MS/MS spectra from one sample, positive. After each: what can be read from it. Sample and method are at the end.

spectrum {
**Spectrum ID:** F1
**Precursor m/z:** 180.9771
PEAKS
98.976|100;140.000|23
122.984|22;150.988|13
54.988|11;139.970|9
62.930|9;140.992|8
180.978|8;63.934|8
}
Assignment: Reads as inorganic or metal-containing ion. Eluted at 169 s.

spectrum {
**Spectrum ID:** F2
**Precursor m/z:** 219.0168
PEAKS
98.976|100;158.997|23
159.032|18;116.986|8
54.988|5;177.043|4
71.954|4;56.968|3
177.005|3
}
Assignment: Probably not a sample metabolite as such: calcium adduct ion, CaC4H9N3O5+. Eluted at 166 s.

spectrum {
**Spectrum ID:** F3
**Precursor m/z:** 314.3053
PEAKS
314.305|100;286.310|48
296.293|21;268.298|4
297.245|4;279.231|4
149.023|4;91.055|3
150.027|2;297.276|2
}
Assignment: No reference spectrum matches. Formula candidates: C19H40NO2+ (48% of fragment height). The first would be C19H39NO2 as [M+H]+. Under C19H40NO2+: assigned ions: 296.293 C19H38NO+, 286.310 C18H40NO+, 268.298 C18H38N+, 91.055 C7H7+. Precursor loses CO to 286.310. Eluted at 178 s.

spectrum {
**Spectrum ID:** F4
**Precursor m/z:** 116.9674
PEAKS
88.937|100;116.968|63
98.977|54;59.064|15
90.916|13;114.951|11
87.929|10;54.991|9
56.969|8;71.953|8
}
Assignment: Reads as inorganic or metal-containing ion. Eluted at 174 s.

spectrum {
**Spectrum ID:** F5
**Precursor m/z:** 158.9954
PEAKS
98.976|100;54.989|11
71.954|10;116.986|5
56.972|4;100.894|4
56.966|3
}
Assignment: Reads as inorganic or metal-containing ion. Eluted at 166 s.

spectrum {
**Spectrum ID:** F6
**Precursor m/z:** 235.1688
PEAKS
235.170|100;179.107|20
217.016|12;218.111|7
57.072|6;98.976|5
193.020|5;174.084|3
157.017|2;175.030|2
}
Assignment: Tentatively 3,5-Ditert-butyl-4-hydroxybenzaldehyde, CC(C)(C)c1cc(C=O)cc(C(C)(C)C)c1O or a related isomer (C15H22O2, [M+H]+). Eluted at 166 s.

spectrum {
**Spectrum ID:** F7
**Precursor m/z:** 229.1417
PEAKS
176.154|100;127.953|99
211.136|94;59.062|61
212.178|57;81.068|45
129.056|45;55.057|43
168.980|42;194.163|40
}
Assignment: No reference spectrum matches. No confident formula. Eluted at 172 s.

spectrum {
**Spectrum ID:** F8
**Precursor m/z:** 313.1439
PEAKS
91.055|100 <C7H7+>;149.023|99 <C8H5O3+>
313.143|33 <precursor>;205.086|30 <C12H13O3+>
81.074|5;296.205|4
296.261|4;239.077|4
59.061|4;65.042|4
}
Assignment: [M+H]+ of C19H20O4; probably Benzyl butyl phthalate, CCCCOC(=O)c1ccccc1C(=O)OCc1ccccc1 or a near isomer. This scan alone may not settle the call. Eluted at 167 s.
Structure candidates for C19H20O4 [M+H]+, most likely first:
- 83% Benzyl butyl phthalate, CCCCOC(=O)c1ccccc1C(=O)OCc1ccccc1
- 17% none of these

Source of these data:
Run details: material: lipid standards; method: positive ion mode; run type: standard
Dataset: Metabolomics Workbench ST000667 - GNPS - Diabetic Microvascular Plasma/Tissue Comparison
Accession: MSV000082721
